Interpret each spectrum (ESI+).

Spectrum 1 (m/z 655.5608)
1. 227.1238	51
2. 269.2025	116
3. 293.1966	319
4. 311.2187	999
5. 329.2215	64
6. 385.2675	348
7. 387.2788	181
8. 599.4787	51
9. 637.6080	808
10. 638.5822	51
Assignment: Ion formula C43H75O4+; adduct and structure open. This scan alone may not settle the call. Much of the strong signal is not assigned to this ion. RT = 56.4 min

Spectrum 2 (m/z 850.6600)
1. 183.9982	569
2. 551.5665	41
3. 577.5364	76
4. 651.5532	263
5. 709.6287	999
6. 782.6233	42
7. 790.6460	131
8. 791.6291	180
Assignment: Best ion formula, uncertain: C50H93NO7P+. This scan alone may not settle the call. RT = 56.2 min

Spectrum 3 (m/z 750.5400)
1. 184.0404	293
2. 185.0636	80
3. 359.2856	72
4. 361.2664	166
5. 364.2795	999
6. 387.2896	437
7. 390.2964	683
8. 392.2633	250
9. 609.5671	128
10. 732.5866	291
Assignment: Best ion formula, uncertain: C43H77NO7P+. This scan alone may not settle the call. RT = 56.2 min

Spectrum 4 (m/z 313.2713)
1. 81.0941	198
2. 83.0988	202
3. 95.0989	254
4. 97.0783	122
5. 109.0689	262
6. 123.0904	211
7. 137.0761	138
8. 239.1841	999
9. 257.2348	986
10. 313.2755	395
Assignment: Best ion formula, uncertain: C19H37O3+. This scan alone may not settle the call. Much of the strong signal is not assigned to this ion. RT = 56.6 min

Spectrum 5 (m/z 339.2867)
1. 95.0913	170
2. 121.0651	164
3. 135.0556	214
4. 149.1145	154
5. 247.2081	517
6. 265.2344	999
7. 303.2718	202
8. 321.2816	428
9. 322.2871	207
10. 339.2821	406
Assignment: Ion formula C21H39O3+; adduct and structure open. This scan alone may not settle the call. Much of the strong signal is not assigned to this ion. RT = 56.4 min

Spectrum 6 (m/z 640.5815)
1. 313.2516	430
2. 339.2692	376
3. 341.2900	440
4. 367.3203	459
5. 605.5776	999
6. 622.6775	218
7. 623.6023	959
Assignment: Likely inorganic or metal-containing ion. RT = 56.8 min

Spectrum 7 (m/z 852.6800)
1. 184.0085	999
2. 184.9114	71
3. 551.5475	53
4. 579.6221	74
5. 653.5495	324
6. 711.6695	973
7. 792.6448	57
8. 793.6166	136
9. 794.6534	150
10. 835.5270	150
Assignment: Best ion formula, uncertain: C50H95NO7P+. This scan alone may not settle the call. RT = 56.2 min

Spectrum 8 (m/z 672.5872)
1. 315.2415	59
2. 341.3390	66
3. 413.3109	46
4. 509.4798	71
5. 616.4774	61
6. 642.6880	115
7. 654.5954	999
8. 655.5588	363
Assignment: Best ion formula, uncertain: C43H78NO4+. RT = 56.4 min

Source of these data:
Species: Homo sapiens
Acquired on: LTQ Orbitrap Velos
Study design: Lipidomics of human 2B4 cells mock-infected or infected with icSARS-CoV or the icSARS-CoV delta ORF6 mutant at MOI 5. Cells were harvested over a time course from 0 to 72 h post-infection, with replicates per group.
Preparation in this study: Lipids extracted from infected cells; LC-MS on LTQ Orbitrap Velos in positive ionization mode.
Treatment: icSARS-CoV delta ORF6 mutant infection
Strain: 2B4
Time: 0 h post-infection
Dose: MOI 5
Method: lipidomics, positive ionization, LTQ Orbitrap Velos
Material: cells
Data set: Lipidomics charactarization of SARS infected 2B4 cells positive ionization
